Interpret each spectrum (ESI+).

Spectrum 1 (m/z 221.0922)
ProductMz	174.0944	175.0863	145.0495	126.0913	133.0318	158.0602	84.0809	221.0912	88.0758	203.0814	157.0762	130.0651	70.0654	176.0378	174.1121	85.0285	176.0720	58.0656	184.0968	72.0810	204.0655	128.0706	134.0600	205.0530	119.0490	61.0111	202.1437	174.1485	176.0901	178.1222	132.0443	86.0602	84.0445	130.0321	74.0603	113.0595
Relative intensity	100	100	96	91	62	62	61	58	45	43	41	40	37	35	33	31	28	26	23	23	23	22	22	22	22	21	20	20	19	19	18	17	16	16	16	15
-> Mass differences fit H2O to 203.0814, CH3NO to 176.0720, CH2O2 to 175.0863, CH2O2 + H2O to 157.0762. By mass alone: 157.0762 C10H9N2+, 130.0651 C9H8N+, 88.0758 C4H10NO+, 86.0602 C4H8NO+, 85.0285 C4H5O2+, 84.0809 C5H10N+, 84.0445 C4H6NO+, 74.0603 C3H8NO+, 72.0810 C4H10N+, 70.0654 C4H8N+, 58.0656 C3H8N+. Commonly read as 130.0651 (indole methylene), 84.0809 (lysine or pipecolate immonium), 84.0445 (glutamate or glutamine fragment), though other structures fit. RT = 0.4 min

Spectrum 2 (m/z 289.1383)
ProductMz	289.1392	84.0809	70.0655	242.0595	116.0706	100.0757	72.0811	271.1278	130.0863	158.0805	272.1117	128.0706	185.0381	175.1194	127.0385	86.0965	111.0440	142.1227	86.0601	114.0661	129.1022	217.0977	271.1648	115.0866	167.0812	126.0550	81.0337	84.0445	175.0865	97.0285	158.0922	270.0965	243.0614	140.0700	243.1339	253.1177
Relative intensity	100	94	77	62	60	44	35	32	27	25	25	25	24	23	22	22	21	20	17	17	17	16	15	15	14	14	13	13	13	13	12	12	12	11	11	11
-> C12H21N2O6+; most likely C12H20N2O6 as [M+H]+. No structure assigned. Class: Diazines. A better scan would help confirm this. Estimated probability 0.86. RT = 0.4 min.
Peak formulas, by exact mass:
70.0655 C4H8N+
72.0811 C4H10N+
81.0337 C5H5O+
84.0445 C4H6NO+
84.0809 C5H10N+
86.0601 C4H8NO+
86.0965 C5H12N+
97.0285 C5H5O2+
100.0757 C5H10NO+
111.0440 C6H7O2+
115.0866 C5H11N2O+
116.0706 C5H10NO2+
126.0550 C6H8NO2+
127.0385 C6H7O3+
128.0706 C6H10NO2+
129.1022 C6H13N2O+
130.0863 C6H12NO2+
140.0700 C7H10NO2+
142.1227 C8H16NO+
158.0805 C7H12NO3+
167.0812 C8H11N2O2+
175.0865 C10H11N2O+
217.0977 C12H13N2O2+ (H8O4 lost)
243.1339 C11H19N2O4+ (CH2O2 lost)
253.1177 C12H17N2O4+ (2 H2O lost)
271.1278 C12H19N2O5+ (H2O lost)
272.1117 C12H18NO6+ (NH3 lost)
289.1392 C12H21N2O6+ (precursor)

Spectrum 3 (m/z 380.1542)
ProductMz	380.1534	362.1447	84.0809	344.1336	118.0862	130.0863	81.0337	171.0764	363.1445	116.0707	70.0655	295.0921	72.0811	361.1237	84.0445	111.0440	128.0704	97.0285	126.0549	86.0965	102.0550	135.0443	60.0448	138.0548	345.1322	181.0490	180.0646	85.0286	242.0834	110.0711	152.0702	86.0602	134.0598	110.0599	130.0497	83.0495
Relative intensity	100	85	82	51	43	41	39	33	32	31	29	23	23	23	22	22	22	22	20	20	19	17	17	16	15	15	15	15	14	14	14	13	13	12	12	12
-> Mass differences fit H2O to 362.1447, 2 H2O to 344.1336. By mass alone: 130.0497 C5H8NO3+, 118.0862 C5H12NO2+, 116.0707 C5H10NO2+, 102.0550 C4H8NO2+, 86.0965 C5H12N+, 86.0602 C4H8NO+, 85.0286 C4H5O2+, 84.0809 C5H10N+, 84.0445 C4H6NO+, 83.0495 C5H7O+, 72.0811 C4H10N+, 70.0655 C4H8N+, 60.0448 C2H6NO+. Commonly read as 86.0965 (leucine or isoleucine immonium), 84.0809 (lysine or pipecolate immonium), 84.0445 (glutamate or glutamine fragment), though other structures fit. RT = 0.3 min

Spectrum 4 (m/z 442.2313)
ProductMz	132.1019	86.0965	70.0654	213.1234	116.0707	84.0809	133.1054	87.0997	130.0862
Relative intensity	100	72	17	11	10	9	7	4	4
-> By mass alone: 116.0707 C5H10NO2+, 86.0965 C5H12N+, 84.0809 C5H10N+, 70.0654 C4H8N+. Commonly read as 86.0965 (leucine or isoleucine immonium), 70.0654 (proline immonium), though other structures fit. RT = 0.4 min

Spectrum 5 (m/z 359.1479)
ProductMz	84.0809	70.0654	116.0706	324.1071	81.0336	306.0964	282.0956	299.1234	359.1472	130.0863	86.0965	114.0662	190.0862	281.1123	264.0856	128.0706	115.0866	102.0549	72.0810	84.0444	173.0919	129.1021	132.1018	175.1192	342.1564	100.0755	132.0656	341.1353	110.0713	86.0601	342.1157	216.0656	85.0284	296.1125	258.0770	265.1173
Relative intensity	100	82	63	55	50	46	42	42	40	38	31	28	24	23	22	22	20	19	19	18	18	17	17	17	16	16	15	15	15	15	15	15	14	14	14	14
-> By mass alone: 173.0919 C7H13N2O3+, 132.0656 C5H10NO3+, 116.0706 C5H10NO2+, 115.0866 C5H11N2O+, 102.0549 C4H8NO2+, 86.0965 C5H12N+, 86.0601 C4H8NO+, 85.0284 C4H5O2+, 84.0809 C5H10N+, 84.0444 C4H6NO+, 72.0810 C4H10N+, 70.0654 C4H8N+. Commonly read as 86.0965 (leucine or isoleucine immonium), 84.0809 (lysine or pipecolate immonium), 84.0444 (glutamate or glutamine fragment), though other structures fit. RT = 0.4 min

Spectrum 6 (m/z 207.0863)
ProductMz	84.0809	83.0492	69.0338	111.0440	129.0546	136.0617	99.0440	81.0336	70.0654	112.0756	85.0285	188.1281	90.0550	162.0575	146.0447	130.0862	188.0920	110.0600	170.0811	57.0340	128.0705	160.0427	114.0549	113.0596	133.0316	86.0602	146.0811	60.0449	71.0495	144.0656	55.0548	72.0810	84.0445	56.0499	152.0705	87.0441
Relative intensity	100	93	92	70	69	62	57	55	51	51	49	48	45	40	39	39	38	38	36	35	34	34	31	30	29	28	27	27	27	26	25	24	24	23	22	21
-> By mass alone: 146.0811 C6H12NO3+, 144.0656 C6H10NO3+, 114.0549 C5H8NO2+, 90.0550 C3H8NO2+, 87.0441 C4H7O2+, 86.0602 C4H8NO+, 85.0285 C4H5O2+, 84.0809 C5H10N+, 84.0445 C4H6NO+, 72.0810 C4H10N+, 71.0495 C4H7O+, 70.0654 C4H8N+, 69.0338 C4H5O+, 60.0449 C2H6NO+, 57.0340 C3H5O+, 56.0499 C3H6N+, 55.0548 C4H7+. Commonly read as 84.0809 (lysine or pipecolate immonium), 84.0445 (glutamate or glutamine fragment), 70.0654 (proline immonium), though other structures fit. RT = 0.4 min

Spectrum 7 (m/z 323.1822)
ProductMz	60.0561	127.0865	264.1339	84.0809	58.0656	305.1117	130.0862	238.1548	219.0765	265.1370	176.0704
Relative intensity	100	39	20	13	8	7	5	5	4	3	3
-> Tentative composition C14H23N6O3+. Estimated probability 0.58. RT = 0.4 min.
Peak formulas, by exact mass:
58.0656 C3H8N+
84.0809 C5H10N+
127.0865 C6H11N2O+
130.0862 C6H12NO2+
238.1548 C12H20N3O2+ (C2H3N3O lost)
264.1339 C13H18N3O3+ (CH5N3 lost)

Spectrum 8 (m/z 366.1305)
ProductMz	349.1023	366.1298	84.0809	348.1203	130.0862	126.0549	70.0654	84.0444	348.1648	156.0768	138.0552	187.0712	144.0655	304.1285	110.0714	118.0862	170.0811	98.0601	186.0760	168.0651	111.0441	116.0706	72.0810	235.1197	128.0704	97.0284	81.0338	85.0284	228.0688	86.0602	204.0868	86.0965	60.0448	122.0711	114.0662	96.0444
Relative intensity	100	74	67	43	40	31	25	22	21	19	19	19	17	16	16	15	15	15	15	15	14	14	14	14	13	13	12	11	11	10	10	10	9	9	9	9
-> Tentative composition C16H20N3O7+. Estimated probability 0.78. RT = 0.3 min.
Peak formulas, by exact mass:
60.0448 C2H6NO+
70.0654 C4H8N+
72.0810 C4H10N+
81.0338 C5H5O+
84.0444 C4H6NO+
84.0809 C5H10N+
85.0284 C4H5O2+
86.0602 C4H8NO+
86.0965 C5H12N+
96.0444 C5H6NO+
97.0284 C5H5O2+
98.0601 C5H8NO+
110.0714 C5H8N3+
111.0441 C6H7O2+
114.0662 C4H8N3O+
116.0706 C5H10NO2+
118.0862 C5H12NO2+
122.0711 C6H8N3+
126.0549 C6H8NO2+
128.0704 C6H10NO2+
130.0862 C6H12NO2+
138.0552 C7H8NO2+
144.0655 C6H10NO3+
156.0768 C6H10N3O2+
168.0651 C8H10NO3+
170.0811 C8H12NO3+
186.0760 C8H12NO4+
187.0712 C7H11N2O4+
204.0868 C8H14NO5+
235.1197 C13H17NO3+•
304.1285 C15H18N3O4+ (CH2O3 lost)
348.1203 C16H18N3O6+ (H2O lost)
349.1023 C16H17N2O7+ (NH3 lost)
366.1298 C16H20N3O7+ (precursor)

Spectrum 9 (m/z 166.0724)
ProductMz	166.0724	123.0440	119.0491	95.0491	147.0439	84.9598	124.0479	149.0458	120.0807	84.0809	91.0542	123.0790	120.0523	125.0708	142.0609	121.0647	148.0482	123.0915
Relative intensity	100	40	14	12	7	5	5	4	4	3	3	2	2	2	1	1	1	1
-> Tentative composition C6H8N5O+. RT = 0.4 min

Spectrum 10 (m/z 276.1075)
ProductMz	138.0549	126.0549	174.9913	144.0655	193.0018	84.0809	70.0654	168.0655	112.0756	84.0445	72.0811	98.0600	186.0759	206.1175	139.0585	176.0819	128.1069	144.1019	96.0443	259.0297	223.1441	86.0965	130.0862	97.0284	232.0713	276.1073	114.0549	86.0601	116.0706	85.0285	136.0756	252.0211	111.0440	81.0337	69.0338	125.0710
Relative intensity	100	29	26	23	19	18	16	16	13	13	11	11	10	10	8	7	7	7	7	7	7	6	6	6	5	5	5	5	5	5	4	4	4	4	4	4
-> [M+H-H2O]+ of C11H19NO8; best candidate, uncertain: N-Acetylmuramic Acid, CC(=O)NC1C(O)OC(CO)C(O)C1OC(C)C(=O)O. Class: Organooxygen compounds. Estimated probability 0.67. RT = 0.4 min.
Peak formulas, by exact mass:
69.0338 C4H5O+
70.0654 C4H8N+
72.0811 C4H10N+
81.0337 C5H5O+
84.0445 C4H6NO+
84.0809 C5H10N+
85.0285 C4H5O2+
86.0601 C4H8NO+
86.0965 C5H12N+
96.0443 C5H6NO+
97.0284 C5H5O2+
98.0600 C5H8NO+
111.0440 C6H7O2+
112.0756 C6H10NO+
114.0549 C5H8NO2+
116.0706 C5H10NO2+
126.0549 C6H8NO2+
128.1069 C7H14NO+
130.0862 C6H12NO2+
136.0756 C8H10NO+
138.0549 C7H8NO2+
144.0655 C6H10NO3+
144.1019 C7H14NO2+
168.0655 C8H10NO3+
186.0759 C8H12NO4+ (C3H6O3 lost)
276.1073 C11H18NO7+ (precursor)
Ranked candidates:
N-Acetylmuramic Acid, CC(=O)NC1C(O)OC(CO)C(O)C1OC(C)C(=O)O as [M+H-H2O]+ 67%
CC(O)=NC1C2OCC(O2)C(O)C1OC(C)C(=O)O as [M+H]+ 17%
not listed 16%

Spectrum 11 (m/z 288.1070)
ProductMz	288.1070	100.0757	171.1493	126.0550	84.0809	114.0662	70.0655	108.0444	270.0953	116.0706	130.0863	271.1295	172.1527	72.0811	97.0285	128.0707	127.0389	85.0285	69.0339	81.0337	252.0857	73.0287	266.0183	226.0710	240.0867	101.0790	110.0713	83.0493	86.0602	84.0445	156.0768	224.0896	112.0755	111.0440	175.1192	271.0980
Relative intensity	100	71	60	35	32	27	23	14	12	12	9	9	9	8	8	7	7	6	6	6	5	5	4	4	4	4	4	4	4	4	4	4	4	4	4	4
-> C10H19NNaO7+; most likely C10H19NO7 as [M+Na]+. No structure assigned. This ion alone may not settle the call. Estimated probability 0.70. RT = 0.3 min.
Peak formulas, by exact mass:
69.0339 C4H5O+
70.0655 C4H8N+
72.0811 C4H10N+
73.0287 C3H5O2+
81.0337 C5H5O+
83.0493 C5H7O+
84.0445 C4H6NO+
84.0809 C5H10N+
85.0285 C4H5O2+
86.0602 C4H8NO+
97.0285 C5H5O2+
100.0757 C5H10NO+
108.0444 C6H6NO+
111.0440 C6H7O2+
112.0755 C6H10NO+
116.0706 C5H10NO2+
126.0550 C6H8NO2+
127.0389 C6H7O3+
128.0707 C6H10NO2+
130.0863 C6H12NO2+
224.0896 C9H15NNaO4+ (CH2O2 + H2O lost)
270.0953 C10H17NNaO6+ (H2O lost)
288.1070 C10H19NNaO7+ (precursor)

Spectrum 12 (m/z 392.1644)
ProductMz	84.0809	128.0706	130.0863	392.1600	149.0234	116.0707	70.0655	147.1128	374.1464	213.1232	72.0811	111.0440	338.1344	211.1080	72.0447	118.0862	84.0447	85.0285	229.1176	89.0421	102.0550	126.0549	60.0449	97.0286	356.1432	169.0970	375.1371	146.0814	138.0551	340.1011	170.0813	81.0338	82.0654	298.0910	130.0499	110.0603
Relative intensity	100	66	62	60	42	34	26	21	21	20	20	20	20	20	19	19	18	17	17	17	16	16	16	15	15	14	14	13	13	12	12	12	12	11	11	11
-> Formula candidates: C19H26N3O4S+ (91% of fragment height); C15H26N3O9+ (92% of fragment height). Top candidate: [M+H]+ of C19H25N3O4S. Assuming C19H26N3O4S+: main product ions: 375.1371 C19H23N2O4S+, 356.1432 C19H22N3O2S+, 298.0910 C17H16NO2S+, 229.1176 C10H17N2O4+, 213.1232 C10H17N2O3+, 211.1080 C10H15N2O3+, 170.0813 C8H12NO3+, 169.0970 C8H13N2O2+, 149.0234 C8H5O3+, 147.1128 C6H15N2O2+, 146.0814 C6H12NO3+, 138.0551 C7H8NO2+, 130.0863 C6H12NO2+, 130.0499 C5H8NO3+, 128.0706 C6H10NO2+, 126.0549 C6H8NO2+, 118.0862 C5H12NO2+, 116.0707 C5H10NO2+, 111.0440 C6H7O2+, 110.0603 C6H8NO+, 102.0550 C4H8NO2+, 97.0286 C5H5O2+, 89.0421 C4H9S+, 85.0285 C4H5O2+, 84.0809 C5H10N+, 84.0447 C4H6NO+, 82.0654 C5H8N+, 81.0338 C5H5O+, 72.0811 C4H10N+, 72.0447 C3H6NO+, 70.0655 C4H8N+, 60.0449 C2H6NO+. Mass differences fit NH3 to 375.1371, 2 H2O to 356.1432, 3 H2O to 338.1344. RT = 0.3 min

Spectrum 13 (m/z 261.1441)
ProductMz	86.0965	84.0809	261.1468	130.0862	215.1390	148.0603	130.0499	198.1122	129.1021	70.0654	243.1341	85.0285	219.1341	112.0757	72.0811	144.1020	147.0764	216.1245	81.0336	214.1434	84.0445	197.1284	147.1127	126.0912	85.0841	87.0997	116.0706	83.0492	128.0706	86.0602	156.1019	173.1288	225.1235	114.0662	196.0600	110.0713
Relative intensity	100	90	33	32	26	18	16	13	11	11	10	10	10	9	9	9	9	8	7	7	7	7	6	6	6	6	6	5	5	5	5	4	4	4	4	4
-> Tentatively Leu-Glu, CC(C)CC(N)C(=O)NC(CCC(=O)O)C(=O)O or a related isomer (C11H20N2O5, [M+H]+). Class: Carboxylic acids and derivatives. Estimated probability 0.68. RT = 0.4 min.
Peak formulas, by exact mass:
70.0654 C4H8N+
72.0811 C4H10N+
81.0336 C5H5O+
83.0492 C5H7O+
84.0445 C4H6NO+
84.0809 C5H10N+
85.0285 C4H5O2+
86.0602 C4H8NO+
86.0965 C5H12N+
112.0757 C6H10NO+
116.0706 C5H10NO2+
126.0912 C7H12NO+
128.0706 C6H10NO2+
129.1021 C6H13N2O+
130.0499 C5H8NO3+
130.0862 C6H12NO2+
144.1020 C7H14NO2+
147.0764 C5H11N2O3+
147.1127 C6H15N2O2+
148.0603 C5H10NO4+
156.1019 C8H14NO2+
173.1288 C8H17N2O2+ (C3H4O3 lost)
197.1284 C10H17N2O2+ (CH2O2 + H2O lost)
198.1122 C10H16NO3+ (CH5NO2 lost)
215.1390 C10H19N2O3+ (CH2O2 lost)
219.1341 C9H19N2O4+ (C2H2O lost)
243.1341 C11H19N2O4+ (H2O lost)
261.1468 C11H21N2O5+ (precursor)
Ranked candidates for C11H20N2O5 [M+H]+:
Isoleucylglutamate, CCC(C)C(N)C(=O)NC(CCC(=O)O)C(=O)O 16%
Leu-Glu, CC(C)CC(N)C(=O)NC(CCC(=O)O)C(=O)O 8%
not listed 76%

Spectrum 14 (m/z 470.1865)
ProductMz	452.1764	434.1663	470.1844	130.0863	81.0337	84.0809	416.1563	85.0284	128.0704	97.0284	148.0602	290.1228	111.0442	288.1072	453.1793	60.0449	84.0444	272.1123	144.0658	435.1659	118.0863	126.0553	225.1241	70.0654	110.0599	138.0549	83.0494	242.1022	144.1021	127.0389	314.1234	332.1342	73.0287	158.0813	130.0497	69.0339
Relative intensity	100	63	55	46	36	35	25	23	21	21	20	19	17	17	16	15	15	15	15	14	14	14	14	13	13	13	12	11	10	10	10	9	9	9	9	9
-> Tentative composition C18H32NO13+. This ion alone may not settle the call. Estimated probability 0.80. RT = 0.3 min.
Peak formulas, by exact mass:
60.0449 C2H6NO+
69.0339 C4H5O+
70.0654 C4H8N+
73.0287 C3H5O2+
81.0337 C5H5O+
83.0494 C5H7O+
84.0444 C4H6NO+
84.0809 C5H10N+
85.0284 C4H5O2+
97.0284 C5H5O2+
110.0599 C6H8NO+
111.0442 C6H7O2+
118.0863 C5H12NO2+
126.0553 C6H8NO2+
127.0389 C6H7O3+
128.0704 C6H10NO2+
130.0497 C5H8NO3+
130.0863 C6H12NO2+
138.0549 C7H8NO2+
144.0658 C6H10NO3+
144.1021 C7H14NO2+
148.0602 C5H10NO4+
158.0813 C7H12NO3+
242.1022 C11H16NO5+
272.1123 C12H18NO6+
288.1072 C12H18NO7+
290.1228 C12H20NO7+
332.1342 C14H22NO8+
416.1563 C18H26NO10+ (3 H2O lost)
434.1663 C18H28NO11+ (2 H2O lost)
452.1764 C18H30NO12+ (H2O lost)
470.1844 C18H32NO13+ (precursor)

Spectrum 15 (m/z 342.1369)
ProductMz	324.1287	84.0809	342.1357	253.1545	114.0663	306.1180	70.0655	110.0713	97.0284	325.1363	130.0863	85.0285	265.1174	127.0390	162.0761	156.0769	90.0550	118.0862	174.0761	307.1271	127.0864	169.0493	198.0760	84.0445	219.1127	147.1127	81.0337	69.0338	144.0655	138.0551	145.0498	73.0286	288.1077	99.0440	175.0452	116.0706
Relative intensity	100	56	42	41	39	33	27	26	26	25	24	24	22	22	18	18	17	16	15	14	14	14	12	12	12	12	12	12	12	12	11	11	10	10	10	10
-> Tentative composition C12H24NO10+. A better scan would help confirm this. Estimated probability 0.72. RT = 0.3 min.
Peak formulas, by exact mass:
69.0338 C4H5O+
70.0655 C4H8N+
73.0286 C3H5O2+
81.0337 C5H5O+
84.0445 C4H6NO+
84.0809 C5H10N+
85.0285 C4H5O2+
90.0550 C3H8NO2+
97.0284 C5H5O2+
99.0440 C5H7O2+
118.0862 C5H12NO2+
127.0390 C6H7O3+
130.0863 C6H12NO2+
138.0551 C7H8NO2+
144.0655 C6H10NO3+
145.0498 C6H9O4+
162.0761 C6H12NO4+
169.0493 C8H9O4+
174.0761 C7H12NO4+
198.0760 C9H12NO4+
288.1077 C12H18NO7+ (3 H2O lost)
306.1180 C12H20NO8+ (2 H2O lost)
324.1287 C12H22NO9+ (H2O lost)
342.1357 C12H24NO10+ (precursor)

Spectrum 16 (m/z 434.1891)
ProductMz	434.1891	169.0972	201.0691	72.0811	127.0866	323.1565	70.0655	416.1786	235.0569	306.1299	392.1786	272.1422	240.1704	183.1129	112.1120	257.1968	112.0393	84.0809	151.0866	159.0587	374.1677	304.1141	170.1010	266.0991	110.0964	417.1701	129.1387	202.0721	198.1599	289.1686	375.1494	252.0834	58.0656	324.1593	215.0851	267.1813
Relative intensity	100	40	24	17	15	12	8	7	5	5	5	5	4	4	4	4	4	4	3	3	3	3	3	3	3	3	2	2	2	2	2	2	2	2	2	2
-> C17H32N5O4S2+; most likely C17H31N5O4S2 as [M+H]+. No structure assigned. Class: Carboxylic acids and derivatives. Estimated probability 0.87. RT = 0.4 min.
Peak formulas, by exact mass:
58.0656 C3H8N+
70.0655 C4H8N+
72.0811 C4H10N+
84.0809 C5H10N+
110.0964 C7H12N+
112.0393 C5H6NO2+
112.1120 C7H14N+
127.0866 C6H11N2O+
129.1387 C7H17N2+
151.0866 C8H11N2O+
159.0587 C6H11N2OS+
169.0972 C8H13N2O2+
183.1129 C9H15N2O2+
198.1599 C10H20N3O+
240.1704 C12H22N3O2+
257.1968 C12H25N4O2+
266.0991 C9H20N3O2S2+
267.1813 C13H23N4O2+
272.1422 C12H22N3O2S+
289.1686 C12H25N4O2S+
304.1141 C12H22N3O2S2+
306.1299 C12H24N3O2S2+
323.1565 C12H27N4O2S2+
374.1677 C15H28N5O2S2+ (C2H4O2 lost)
392.1786 C15H30N5O3S2+ (C2H2O lost)
416.1786 C17H30N5O3S2+ (H2O lost)
434.1891 C17H32N5O4S2+ (precursor)

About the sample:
Source: Mus musculus
Mass spectrometer: Q Exactive
Study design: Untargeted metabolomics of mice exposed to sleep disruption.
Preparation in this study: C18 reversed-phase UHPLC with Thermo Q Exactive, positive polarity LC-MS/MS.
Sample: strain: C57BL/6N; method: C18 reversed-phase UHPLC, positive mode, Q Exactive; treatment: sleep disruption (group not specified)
Dataset: ONR MouseStudy
